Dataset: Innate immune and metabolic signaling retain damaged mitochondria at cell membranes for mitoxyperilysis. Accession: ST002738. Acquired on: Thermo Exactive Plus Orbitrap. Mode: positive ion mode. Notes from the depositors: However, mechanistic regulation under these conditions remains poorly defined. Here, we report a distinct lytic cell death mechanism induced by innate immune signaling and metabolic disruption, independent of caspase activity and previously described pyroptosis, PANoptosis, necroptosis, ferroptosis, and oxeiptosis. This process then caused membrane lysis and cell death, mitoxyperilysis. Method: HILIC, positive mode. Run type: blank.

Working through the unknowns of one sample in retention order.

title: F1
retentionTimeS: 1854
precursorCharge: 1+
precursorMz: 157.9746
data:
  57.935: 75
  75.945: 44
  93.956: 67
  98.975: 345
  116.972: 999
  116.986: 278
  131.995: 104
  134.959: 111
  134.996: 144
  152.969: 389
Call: Likely inorganic or metal-containing ion.

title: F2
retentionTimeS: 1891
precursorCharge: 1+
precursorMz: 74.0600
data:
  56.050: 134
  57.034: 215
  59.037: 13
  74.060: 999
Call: C3H8NO+; most likely C3H7NO as [M+H]+. No structure assigned.
Possible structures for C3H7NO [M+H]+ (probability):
  Propanamide, CCC(N)=O (0.37)
  Aminoacetone, CC(=O)CN (0.20)
  not listed (0.43)
Peak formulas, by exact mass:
  56.050: C3H6N+ loss of H2O
  57.034: C3H5O+ loss of NH3
  74.060: C3H8NO+ precursor

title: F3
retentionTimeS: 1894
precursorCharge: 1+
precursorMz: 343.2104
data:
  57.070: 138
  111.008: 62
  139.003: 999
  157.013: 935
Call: Tentatively tributyl (Z)-prop-1-ene-1,2,3-tricarboxylate, CCCCOC(=O)C=C(CC(=O)OCCCC)C(=O)OCCCC or a related isomer (C18H30O6, [M+H]+). Class: Carboxylic acids and derivatives.
Peak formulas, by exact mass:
  57.070: C4H9+
  111.008: C5H3O3+
  157.013: C6H5O5+

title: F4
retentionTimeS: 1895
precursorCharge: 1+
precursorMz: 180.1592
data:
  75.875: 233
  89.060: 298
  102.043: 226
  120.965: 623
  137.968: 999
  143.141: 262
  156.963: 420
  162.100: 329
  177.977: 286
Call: Likely inorganic or metal-containing ion.

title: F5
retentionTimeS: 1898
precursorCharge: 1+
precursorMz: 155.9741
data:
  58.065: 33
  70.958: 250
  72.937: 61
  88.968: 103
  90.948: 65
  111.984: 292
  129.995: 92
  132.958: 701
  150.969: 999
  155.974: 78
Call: Likely inorganic or metal-containing ion.

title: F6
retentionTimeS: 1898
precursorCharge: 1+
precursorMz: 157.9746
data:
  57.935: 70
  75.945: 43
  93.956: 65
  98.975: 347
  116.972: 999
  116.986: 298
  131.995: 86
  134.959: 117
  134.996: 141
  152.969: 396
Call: Likely inorganic or metal-containing ion.

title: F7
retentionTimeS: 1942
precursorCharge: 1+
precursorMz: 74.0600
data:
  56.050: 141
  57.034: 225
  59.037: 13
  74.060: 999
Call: C3H8NO+; most likely C3H7NO as [M+H]+. No structure assigned.
Possible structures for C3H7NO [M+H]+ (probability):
  Propanamide, CCC(N)=O (0.37)
  Aminoacetone, CC(=O)CN (0.20)
  not listed (0.43)
Peak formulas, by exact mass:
  56.050: C3H6N+ loss of H2O
  57.034: C3H5O+ loss of NH3
  74.060: C3H8NO+ precursor

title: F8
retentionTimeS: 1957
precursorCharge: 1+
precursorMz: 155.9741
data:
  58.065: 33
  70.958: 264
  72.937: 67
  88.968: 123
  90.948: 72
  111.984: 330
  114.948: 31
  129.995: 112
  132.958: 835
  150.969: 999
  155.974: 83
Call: Likely inorganic or metal-containing ion.

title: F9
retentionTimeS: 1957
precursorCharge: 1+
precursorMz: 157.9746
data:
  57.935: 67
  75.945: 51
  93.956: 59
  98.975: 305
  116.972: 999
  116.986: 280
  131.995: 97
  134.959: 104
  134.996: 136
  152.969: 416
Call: Likely inorganic or metal-containing ion.

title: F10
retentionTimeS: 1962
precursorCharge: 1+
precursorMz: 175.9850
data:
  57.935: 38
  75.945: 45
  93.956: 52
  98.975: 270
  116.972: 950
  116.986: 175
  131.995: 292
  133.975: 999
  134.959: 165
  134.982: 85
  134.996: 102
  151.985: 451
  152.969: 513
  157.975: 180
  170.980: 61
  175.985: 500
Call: Likely inorganic or metal-containing ion.

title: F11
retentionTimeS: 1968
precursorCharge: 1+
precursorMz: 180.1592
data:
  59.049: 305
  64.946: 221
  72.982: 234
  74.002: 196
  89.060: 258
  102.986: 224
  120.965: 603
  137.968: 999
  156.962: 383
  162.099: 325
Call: Likely inorganic or metal-containing ion.

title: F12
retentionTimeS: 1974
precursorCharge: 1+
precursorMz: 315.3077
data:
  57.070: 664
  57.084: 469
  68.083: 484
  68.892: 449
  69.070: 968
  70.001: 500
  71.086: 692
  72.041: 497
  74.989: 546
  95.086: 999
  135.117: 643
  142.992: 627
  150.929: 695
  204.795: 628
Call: Ion formula C19H40NO2+; adduct and structure open. What was isolated is the M+1 isotope of that ion.

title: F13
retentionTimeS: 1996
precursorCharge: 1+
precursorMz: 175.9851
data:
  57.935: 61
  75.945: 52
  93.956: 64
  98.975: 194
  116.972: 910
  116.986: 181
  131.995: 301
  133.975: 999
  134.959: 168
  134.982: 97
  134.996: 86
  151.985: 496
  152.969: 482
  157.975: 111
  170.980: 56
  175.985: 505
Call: Likely inorganic or metal-containing ion.

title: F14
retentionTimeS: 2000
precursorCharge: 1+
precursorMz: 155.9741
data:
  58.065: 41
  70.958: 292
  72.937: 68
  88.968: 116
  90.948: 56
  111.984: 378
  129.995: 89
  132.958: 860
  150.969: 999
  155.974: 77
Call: Likely inorganic or metal-containing ion.

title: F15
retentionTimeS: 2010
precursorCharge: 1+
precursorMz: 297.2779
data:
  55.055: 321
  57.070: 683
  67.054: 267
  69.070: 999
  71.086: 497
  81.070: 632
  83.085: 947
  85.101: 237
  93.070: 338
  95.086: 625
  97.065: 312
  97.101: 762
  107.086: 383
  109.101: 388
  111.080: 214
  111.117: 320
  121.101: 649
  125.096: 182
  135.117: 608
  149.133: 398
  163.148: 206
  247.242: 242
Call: A weak lead: FA 18:1 methyl ester, C19H36O2, [M+H]+.
Peak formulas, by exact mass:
  55.055: C4H7+
  57.070: C4H9+
  67.054: C5H7+
  69.070: C5H9+
  71.086: C5H11+
  81.070: C6H9+
  83.085: C6H11+
  85.101: C6H13+
  93.070: C7H9+
  95.086: C7H11+
  97.065: C6H9O+
  97.101: C7H13+
  107.086: C8H11+
  109.101: C8H13+
  111.080: C7H11O+
  111.117: C8H15+
  121.101: C9H13+
  125.096: C8H13O+
  135.117: C10H15+
  149.133: C11H17+
  163.148: C12H19+
  247.242: C18H31+ loss of CH6O2

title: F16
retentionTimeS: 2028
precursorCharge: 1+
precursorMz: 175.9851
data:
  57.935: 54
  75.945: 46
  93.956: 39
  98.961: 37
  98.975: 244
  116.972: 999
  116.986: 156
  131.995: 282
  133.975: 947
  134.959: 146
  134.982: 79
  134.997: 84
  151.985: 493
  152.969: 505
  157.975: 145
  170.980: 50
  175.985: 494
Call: Likely inorganic or metal-containing ion.

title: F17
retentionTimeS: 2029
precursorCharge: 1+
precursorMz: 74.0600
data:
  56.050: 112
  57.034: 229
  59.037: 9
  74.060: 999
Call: C3H8NO+; most likely C3H7NO as [M+H]+. No structure assigned.
Possible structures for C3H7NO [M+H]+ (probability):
  Propanamide, CCC(N)=O (0.37)
  Aminoacetone, CC(=O)CN (0.20)
  not listed (0.43)
Peak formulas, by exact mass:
  56.050: C3H6N+ loss of H2O
  57.034: C3H5O+ loss of NH3
  74.060: C3H8NO+ precursor

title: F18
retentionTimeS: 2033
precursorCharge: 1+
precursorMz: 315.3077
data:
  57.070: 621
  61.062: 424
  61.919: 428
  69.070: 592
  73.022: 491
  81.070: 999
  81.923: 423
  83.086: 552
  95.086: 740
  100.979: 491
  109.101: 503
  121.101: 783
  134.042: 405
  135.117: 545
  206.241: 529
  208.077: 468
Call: A weak lead: FA 18:1 methyl ester, C19H36O2, [M+NH4]+. What was isolated is the M+1 isotope of that ion.

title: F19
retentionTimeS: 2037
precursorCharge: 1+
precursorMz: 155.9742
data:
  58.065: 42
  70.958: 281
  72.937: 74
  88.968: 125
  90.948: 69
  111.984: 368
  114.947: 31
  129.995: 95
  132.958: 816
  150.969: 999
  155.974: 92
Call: Likely inorganic or metal-containing ion.

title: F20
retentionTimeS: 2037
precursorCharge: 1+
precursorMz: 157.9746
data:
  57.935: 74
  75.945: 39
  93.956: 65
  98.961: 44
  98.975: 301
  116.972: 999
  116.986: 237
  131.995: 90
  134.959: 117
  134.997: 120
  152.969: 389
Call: Likely inorganic or metal-containing ion.

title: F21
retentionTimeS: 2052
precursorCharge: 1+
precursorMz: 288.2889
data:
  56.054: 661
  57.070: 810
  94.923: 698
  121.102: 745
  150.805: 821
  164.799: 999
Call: Best ion formula, uncertain: C17H38NO2+.

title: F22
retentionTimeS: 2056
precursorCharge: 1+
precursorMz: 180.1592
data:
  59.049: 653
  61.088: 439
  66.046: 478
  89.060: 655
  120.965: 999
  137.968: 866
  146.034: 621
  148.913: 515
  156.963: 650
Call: Likely inorganic or metal-containing ion. A better scan would help confirm this.
